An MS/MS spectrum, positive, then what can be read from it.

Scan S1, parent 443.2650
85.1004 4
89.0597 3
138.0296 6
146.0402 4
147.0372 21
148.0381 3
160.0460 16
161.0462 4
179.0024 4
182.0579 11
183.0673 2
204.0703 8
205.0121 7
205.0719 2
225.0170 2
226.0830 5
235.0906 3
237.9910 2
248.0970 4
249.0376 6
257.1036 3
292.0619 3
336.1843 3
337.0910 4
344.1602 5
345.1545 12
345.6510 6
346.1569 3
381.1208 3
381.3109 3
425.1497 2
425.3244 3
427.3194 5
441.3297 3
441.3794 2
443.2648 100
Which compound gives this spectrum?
Fragments with one fitting formula: 138.0296 C5H4N3O2+, 89.0597 C4H9O2+, 85.1004 C6H13+. It comes off at 7.0 min.
